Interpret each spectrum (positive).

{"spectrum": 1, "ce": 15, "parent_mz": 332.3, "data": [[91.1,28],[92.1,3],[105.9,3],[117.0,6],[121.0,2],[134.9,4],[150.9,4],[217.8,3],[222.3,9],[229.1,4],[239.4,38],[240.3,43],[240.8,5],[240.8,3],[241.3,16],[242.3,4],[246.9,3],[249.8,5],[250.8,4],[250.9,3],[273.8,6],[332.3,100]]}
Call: Tentative composition C23H42N+. This scan alone may not settle the call. tR 10.7 min.

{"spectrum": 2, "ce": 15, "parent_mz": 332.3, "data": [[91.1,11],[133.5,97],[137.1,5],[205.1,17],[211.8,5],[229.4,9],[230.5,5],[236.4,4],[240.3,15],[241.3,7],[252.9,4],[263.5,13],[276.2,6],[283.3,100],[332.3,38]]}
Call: Composition C23H42N+; not identified further. This scan alone may not settle the call. tR 10.7 min.

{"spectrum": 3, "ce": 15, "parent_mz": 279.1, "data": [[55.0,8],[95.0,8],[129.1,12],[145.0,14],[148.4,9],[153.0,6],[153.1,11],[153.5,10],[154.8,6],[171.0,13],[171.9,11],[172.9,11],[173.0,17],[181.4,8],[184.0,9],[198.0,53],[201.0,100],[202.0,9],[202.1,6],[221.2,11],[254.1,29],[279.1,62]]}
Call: Composition C18H16OP+; not identified further. This scan alone may not settle the call. tR 10.8 min.

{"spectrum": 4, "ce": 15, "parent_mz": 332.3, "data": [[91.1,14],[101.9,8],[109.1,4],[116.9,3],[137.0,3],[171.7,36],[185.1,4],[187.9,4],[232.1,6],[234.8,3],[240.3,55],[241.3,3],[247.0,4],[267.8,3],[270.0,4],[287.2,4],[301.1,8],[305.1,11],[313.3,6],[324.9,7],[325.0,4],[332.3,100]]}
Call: Composition C23H42N+; not identified further. This scan alone may not settle the call. tR 10.8 min.

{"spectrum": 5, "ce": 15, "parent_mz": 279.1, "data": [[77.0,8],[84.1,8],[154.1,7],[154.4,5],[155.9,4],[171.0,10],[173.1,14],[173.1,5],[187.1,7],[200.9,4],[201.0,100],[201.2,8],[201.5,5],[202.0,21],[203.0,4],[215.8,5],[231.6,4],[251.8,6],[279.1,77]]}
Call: Composition C18H16OP+; not identified further. This scan alone may not settle the call. tR 10.8 min.

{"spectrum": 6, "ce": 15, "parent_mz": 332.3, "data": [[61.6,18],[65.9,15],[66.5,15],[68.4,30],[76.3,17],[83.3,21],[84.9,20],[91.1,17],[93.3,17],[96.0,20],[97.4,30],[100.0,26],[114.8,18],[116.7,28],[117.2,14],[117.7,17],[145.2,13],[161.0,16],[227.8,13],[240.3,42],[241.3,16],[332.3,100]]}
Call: Tentative composition C23H42N+. This scan alone may not settle the call. tR 10.8 min.

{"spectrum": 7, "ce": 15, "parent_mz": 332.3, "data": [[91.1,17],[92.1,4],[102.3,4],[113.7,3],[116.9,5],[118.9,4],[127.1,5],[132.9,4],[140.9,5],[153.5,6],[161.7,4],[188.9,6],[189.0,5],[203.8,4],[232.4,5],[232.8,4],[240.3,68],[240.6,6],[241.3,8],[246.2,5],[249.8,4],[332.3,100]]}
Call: Tentatively Benzyl-dimethyl-tetradecylammonium, CCCCCCCCCCCCCC[N+](C)(C)Cc1ccccc1 or a related isomer (C23H42N, [M]+). Class: Benzene and substituted derivatives. This scan alone may not settle the call. tR 10.8 min.
Ranked candidates: Benzyl-dimethyl-tetradecylammonium, CCCCCCCCCCCCCC[N+](C)(C)Cc1ccccc1 as [M]+ 0.54 | Piptamine(antibiotic), CCCCCCCCCCCCCCCN(C)Cc1ccccc1 as [M+H]+ 0.04 | N-benzylhexadecan-1-amine, CCCCCCCCCCCCCCCCNCc1ccccc1 as [M+H]+ 0.04 | other 0.38

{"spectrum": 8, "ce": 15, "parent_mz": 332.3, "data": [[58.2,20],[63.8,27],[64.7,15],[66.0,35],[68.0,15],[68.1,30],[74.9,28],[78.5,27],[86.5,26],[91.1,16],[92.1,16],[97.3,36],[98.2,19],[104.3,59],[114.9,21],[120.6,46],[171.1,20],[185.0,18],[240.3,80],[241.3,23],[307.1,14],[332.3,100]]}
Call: Composition C23H42N+; not identified further. This scan alone may not settle the call. tR 10.8 min.

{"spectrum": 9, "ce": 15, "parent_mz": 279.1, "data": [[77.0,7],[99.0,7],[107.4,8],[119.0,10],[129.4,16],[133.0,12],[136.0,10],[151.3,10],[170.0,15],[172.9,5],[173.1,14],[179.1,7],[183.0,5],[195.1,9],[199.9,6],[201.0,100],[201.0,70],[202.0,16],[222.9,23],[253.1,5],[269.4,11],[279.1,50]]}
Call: Composition C18H16OP+; not identified further. This scan alone may not settle the call. tR 10.8 min.

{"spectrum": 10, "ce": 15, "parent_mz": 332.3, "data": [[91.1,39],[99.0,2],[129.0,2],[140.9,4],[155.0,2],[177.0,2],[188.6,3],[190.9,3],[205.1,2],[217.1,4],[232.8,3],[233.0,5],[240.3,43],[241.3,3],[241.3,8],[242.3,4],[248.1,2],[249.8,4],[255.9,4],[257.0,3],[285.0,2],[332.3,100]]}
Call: Tentatively Benzyl-dimethyl-tetradecylammonium, CCCCCCCCCCCCCC[N+](C)(C)Cc1ccccc1 or a related isomer (C23H42N, [M]+). Class: Benzene and substituted derivatives. This scan alone may not settle the call. tR 10.8 min.
Ranked candidates: Benzyl-dimethyl-tetradecylammonium, CCCCCCCCCCCCCC[N+](C)(C)Cc1ccccc1 as [M]+ 0.57 | N-benzylhexadecan-1-amine, CCCCCCCCCCCCCCCCNCc1ccccc1 as [M+H]+ 0.04 | Piptamine(antibiotic), CCCCCCCCCCCCCCCN(C)Cc1ccccc1 as [M+H]+ 0.04 | benzyl-dodecyl-diethylazanium, CCCCCCCCCCCC[N+](CC)(CC)Cc1ccccc1 as [M]+ 0.03 | other 0.32

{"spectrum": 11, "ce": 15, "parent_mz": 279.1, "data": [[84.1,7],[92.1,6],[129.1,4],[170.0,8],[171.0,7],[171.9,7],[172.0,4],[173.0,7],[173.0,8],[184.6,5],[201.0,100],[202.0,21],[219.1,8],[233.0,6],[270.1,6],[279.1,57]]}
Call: [M+H]+ of C18H15OP; best candidate, uncertain: Triphenylphosphine oxide, O=P(c1ccccc1)(c1ccccc1)c1ccccc1. This scan alone may not settle the call. tR 10.8 min.
Ranked candidates for C18H15OP [M+H]+: Triphenylphosphine oxide, O=P(c1ccccc1)(c1ccccc1)c1ccccc1 0.57 | other 0.43

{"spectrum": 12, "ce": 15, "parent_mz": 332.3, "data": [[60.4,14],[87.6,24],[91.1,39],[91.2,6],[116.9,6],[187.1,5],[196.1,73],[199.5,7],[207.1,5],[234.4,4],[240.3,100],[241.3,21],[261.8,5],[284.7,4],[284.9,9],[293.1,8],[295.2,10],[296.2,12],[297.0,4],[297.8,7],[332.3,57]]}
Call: Tentative composition C23H42N+. This scan alone may not settle the call. tR 10.8 min.

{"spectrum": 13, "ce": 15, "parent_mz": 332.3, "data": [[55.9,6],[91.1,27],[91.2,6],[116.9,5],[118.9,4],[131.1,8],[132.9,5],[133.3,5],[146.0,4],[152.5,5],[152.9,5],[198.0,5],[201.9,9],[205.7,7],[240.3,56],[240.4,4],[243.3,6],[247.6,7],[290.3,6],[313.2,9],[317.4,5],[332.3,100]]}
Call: Composition C23H42N+; not identified further. This scan alone may not settle the call. tR 10.8 min.

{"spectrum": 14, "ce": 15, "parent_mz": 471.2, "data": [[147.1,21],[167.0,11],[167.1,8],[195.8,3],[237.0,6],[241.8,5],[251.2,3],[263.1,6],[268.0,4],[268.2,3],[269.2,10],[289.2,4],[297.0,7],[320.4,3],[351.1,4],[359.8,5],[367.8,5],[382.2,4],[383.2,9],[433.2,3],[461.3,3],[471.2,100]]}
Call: Tentative composition C24H31N4O6+. This spectrum alone may not be enough to confirm it. tR 10.8 min.

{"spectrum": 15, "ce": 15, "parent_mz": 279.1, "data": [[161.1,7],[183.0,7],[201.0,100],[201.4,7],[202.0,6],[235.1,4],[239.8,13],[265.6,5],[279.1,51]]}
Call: [M+H]+ of C18H15OP; best candidate, uncertain: Triphenylphosphine oxide, O=P(c1ccccc1)(c1ccccc1)c1ccccc1. Class: Benzene and substituted derivatives. This scan alone may not settle the call. tR 11.3 min.
Ranked candidates for C18H15OP [M+H]+: Triphenylphosphine oxide, O=P(c1ccccc1)(c1ccccc1)c1ccccc1 0.57 | other 0.43

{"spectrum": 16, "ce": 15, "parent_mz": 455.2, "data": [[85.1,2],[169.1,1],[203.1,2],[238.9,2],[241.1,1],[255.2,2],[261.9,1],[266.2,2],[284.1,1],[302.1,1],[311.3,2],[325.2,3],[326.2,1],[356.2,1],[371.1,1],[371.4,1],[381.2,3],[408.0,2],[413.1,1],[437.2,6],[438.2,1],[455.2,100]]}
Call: Tentative composition C21H35N4O7+. This spectrum alone may not be enough to confirm it. tR 11.3 min.

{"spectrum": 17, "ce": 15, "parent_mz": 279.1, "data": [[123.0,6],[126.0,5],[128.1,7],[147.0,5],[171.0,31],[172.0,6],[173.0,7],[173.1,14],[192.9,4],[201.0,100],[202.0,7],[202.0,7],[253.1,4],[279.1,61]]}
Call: [M+H]+ of C18H15OP; best candidate, uncertain: Triphenylphosphine oxide, O=P(c1ccccc1)(c1ccccc1)c1ccccc1. This scan alone may not settle the call. tR 11.3 min.
Ranked candidates for C18H15OP [M+H]+: Triphenylphosphine oxide, O=P(c1ccccc1)(c1ccccc1)c1ccccc1 0.57 | other 0.43

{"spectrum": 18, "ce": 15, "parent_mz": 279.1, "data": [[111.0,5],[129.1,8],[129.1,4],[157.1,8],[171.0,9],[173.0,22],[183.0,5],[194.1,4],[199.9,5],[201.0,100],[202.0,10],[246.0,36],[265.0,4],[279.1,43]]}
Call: [M+H]+ of C18H15OP; best candidate, uncertain: Triphenylphosphine oxide, O=P(c1ccccc1)(c1ccccc1)c1ccccc1. Class: Benzene and substituted derivatives. This scan alone may not settle the call. tR 11.3 min.
Ranked candidates for C18H15OP [M+H]+: Triphenylphosphine oxide, O=P(c1ccccc1)(c1ccccc1)c1ccccc1 0.56 | other 0.44

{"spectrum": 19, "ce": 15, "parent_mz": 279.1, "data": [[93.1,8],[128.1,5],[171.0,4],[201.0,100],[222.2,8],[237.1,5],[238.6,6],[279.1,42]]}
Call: [M+H]+ of C18H15OP; best candidate, uncertain: Triphenylphosphine oxide, O=P(c1ccccc1)(c1ccccc1)c1ccccc1. Class: Benzene and substituted derivatives. This scan alone may not settle the call. tR 11.4 min.
Ranked candidates for C18H15OP [M+H]+: Triphenylphosphine oxide, O=P(c1ccccc1)(c1ccccc1)c1ccccc1 0.58 | other 0.42

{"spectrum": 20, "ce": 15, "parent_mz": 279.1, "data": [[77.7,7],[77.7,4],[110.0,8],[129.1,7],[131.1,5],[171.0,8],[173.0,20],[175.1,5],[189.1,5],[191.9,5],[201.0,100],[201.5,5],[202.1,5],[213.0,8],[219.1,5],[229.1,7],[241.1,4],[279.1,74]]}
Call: C18H16OP+; most likely C18H15OP as [M+H]+. No structure assigned. Class: Benzene and substituted derivatives. This scan alone may not settle the call. tR 11.4 min.
Ranked candidates for C18H15OP [M+H]+: Triphenylphosphine oxide, O=P(c1ccccc1)(c1ccccc1)c1ccccc1 0.10 | other 0.90

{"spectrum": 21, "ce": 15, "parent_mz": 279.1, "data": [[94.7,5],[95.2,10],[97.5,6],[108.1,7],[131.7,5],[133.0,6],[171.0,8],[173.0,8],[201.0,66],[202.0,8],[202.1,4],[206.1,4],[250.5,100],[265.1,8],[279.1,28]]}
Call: Composition C18H16OP+; not identified further. This scan alone may not settle the call. tR 11.4 min.

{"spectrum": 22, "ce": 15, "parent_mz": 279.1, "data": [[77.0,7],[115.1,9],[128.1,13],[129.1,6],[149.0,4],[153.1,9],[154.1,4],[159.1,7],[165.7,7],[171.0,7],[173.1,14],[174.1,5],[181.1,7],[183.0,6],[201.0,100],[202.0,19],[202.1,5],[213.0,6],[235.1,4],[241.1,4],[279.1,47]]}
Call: [M+H]+ of C18H15OP; best candidate, uncertain: Triphenylphosphine oxide, O=P(c1ccccc1)(c1ccccc1)c1ccccc1. Class: Benzene and substituted derivatives. This scan alone may not settle the call. tR 11.4 min.
Ranked candidates for C18H15OP [M+H]+: Triphenylphosphine oxide, O=P(c1ccccc1)(c1ccccc1)c1ccccc1 0.56 | 2-diphenylphosphanylphenol, Oc1ccccc1P(c1ccccc1)c1ccccc1 0.03 | other 0.41

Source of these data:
Acquired on: Waters SYNAPT G2-S
